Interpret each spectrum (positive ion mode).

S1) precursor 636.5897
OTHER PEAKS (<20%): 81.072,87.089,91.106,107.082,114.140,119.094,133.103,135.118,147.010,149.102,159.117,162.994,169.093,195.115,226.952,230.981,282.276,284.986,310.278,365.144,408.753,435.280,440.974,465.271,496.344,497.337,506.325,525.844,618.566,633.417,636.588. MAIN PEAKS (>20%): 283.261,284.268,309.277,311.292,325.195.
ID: Tentative composition C40H78NO4+. Retention 759 s.

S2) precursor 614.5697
OTHER PEAKS (<20%): 283.260,284.268,303.190,310.281,333.200,334.204,611.570. MAIN PEAKS (>20%): 309.278 [C20H37O2+],311.292 [C20H39O2+].
ID: Likely formula C37H72O5 ([M+NH4]+, ion C37H76NO5+). Retention 761 s.

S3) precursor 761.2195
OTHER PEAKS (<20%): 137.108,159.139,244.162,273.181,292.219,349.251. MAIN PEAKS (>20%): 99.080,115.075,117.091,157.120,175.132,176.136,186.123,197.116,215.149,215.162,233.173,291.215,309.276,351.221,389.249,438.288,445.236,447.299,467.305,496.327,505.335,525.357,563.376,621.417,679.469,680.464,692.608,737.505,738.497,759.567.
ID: Fragments with one fitting formula: 117.091 C6H13O2+, 115.075 C6H11O2+. Retention 762 s.

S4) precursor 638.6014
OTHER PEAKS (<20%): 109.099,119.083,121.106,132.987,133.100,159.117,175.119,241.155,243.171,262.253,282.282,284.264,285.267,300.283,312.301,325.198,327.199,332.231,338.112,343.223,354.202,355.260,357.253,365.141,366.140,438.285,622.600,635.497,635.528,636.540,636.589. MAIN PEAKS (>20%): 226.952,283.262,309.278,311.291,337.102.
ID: Fragments with one fitting formula: 159.117 C12H15+, 133.100 C10H13+. Retention 766 s.

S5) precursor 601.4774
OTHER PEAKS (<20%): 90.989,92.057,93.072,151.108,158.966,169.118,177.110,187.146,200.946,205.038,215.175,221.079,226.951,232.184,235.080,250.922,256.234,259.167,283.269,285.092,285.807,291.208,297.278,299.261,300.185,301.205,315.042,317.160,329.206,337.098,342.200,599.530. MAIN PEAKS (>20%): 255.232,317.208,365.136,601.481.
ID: Tentative composition C38H65O5+. This scan alone may not settle the call. Retention 769 s.

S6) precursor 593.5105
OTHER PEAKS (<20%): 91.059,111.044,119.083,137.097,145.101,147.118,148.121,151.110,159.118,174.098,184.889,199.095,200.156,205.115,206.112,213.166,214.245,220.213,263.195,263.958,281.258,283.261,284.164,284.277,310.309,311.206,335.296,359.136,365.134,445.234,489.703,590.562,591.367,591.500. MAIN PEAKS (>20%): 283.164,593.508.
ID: Tentative composition C35H70NaO5+. This ion alone may not settle the call. Retention 771 s.

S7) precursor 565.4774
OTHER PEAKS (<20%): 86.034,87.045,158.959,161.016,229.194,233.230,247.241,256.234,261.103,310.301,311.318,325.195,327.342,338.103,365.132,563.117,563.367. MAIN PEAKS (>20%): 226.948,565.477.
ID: Tentative composition C33H66NaO5+. This ion alone may not settle the call. Retention 771 s.

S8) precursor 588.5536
OTHER PEAKS (<20%): 123.116 [C9H15+],140.971,143.085 [C11H11+],148.122,151.113,158.960,171.993,180.110,184.892,191.024,211.155,226.957,235.137,257.230,259.136,275.197,284.266,297.276,314.187,322.305,329.202,337.121,346.765,362.372,431.171,447.343,586.409,586.475. MAIN PEAKS (>20%): 283.261 [C18H35O2+],586.517.
ID: Likely formula C35H70O5 ([M+NH4]+, ion C35H74NO5+). This scan alone may not settle the call. Retention 783 s.
Structure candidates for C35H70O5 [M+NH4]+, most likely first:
42% 2-[2-(2-tridecoxyethoxy)ethoxy]ethyl hexadecanoate, CCCCCCCCCCCCCCCC(=O)OCCOCCOCCOCCCCCCCCCCCCC
58% none of these

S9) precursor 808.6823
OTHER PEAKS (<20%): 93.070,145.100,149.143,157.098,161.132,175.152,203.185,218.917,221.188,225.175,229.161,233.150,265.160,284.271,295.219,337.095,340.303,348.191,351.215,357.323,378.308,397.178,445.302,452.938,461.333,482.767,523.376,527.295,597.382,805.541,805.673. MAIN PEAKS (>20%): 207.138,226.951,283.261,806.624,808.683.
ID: Fragments with one fitting formula: 161.132 C12H17+, 145.100 C11H13+, 93.070 C7H9+. Retention 785 s.

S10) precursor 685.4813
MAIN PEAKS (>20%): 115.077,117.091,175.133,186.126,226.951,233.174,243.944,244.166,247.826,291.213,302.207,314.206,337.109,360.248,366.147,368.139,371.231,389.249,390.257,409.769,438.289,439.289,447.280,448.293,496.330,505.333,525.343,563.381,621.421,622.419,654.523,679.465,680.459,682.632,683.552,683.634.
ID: Tentative composition C38H70O8P+. This ion alone may not settle the call. Retention 789 s.

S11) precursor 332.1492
OTHER PEAKS (<20%): 78.046,91.055,104.900,106.021,106.039,121.101,124.086,135.078,149.092,150.063,151.069,194.094,203.129,216.109,240.268,271.186,292.154,303.136. MAIN PEAKS (>20%): 105.033 [C7H5O+],149.058 [C9H9O2+].
ID: Tentative composition C18H22NO5+. This ion alone may not settle the call. Retention 793 s.

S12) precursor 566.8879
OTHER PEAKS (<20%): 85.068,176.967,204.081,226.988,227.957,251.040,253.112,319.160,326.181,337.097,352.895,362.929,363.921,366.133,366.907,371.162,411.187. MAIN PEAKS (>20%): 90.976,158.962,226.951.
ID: Reads as inorganic or metal-containing ion. Retention 796 s.

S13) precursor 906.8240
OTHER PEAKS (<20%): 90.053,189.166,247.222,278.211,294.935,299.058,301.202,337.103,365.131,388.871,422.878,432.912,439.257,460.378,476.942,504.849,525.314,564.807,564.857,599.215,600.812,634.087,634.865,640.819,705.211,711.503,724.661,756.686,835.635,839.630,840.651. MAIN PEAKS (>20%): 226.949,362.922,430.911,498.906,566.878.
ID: Reads as salt cluster ion (C13H13O26Na14+). This scan alone may not settle the call. Retention 796 s.

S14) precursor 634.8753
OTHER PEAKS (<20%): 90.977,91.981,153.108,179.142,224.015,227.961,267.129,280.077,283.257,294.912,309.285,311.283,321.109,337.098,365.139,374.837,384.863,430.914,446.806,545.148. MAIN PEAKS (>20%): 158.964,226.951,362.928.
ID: Reads as inorganic or metal-containing ion. Retention 797 s.

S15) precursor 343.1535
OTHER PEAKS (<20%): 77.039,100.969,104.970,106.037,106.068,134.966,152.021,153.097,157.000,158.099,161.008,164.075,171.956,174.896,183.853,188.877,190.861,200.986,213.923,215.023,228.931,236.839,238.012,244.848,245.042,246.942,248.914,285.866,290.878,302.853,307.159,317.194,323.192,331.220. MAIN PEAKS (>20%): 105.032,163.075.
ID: Ion formula C20H23O5+; adduct and structure open. Retention 808 s.

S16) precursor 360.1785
OTHER PEAKS (<20%): 77.035,106.036,113.971,134.020,141.080,164.078,174.902,228.887,292.840. MAIN PEAKS (>20%): 105.033 [C7H5O+],163.076.
ID: Tentative composition C20H26NO5+. Retention 814 s.

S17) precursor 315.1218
OTHER PEAKS (<20%): 77.039,106.036,150.063. MAIN PEAKS (>20%): 105.034 [C7H5O+],149.059 [C9H9O2+].
ID: [M+H]+ of C18H18O5; a weak lead is Diethylene glycol dibenzoate, O=C(OCCOCCOC(=O)c1ccccc1)c1ccccc1 or something close to it. This scan alone may not settle the call. Retention 831 s.
Structure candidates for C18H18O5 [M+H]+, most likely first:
27% Diethylene glycol dibenzoate, O=C(OCCOCCOC(=O)c1ccccc1)c1ccccc1
73% none of these

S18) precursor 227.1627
OTHER PEAKS (<20%): 77.040,134.918,192.869,207.871,208.965,215.022. MAIN PEAKS (>20%): 105.033 [C7H5O+],149.063.
ID: Tentative composition C13H23O3+. This scan alone may not settle the call. Retention 839 s.

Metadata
Species: Homo sapiens
MS platform: maXis
Study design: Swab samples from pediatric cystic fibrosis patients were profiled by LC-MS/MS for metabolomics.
Clinical group: pediatric cystic fibrosis
Method: maXis LC-MS/MS
Data set: Pediatric CF samples
MassIVE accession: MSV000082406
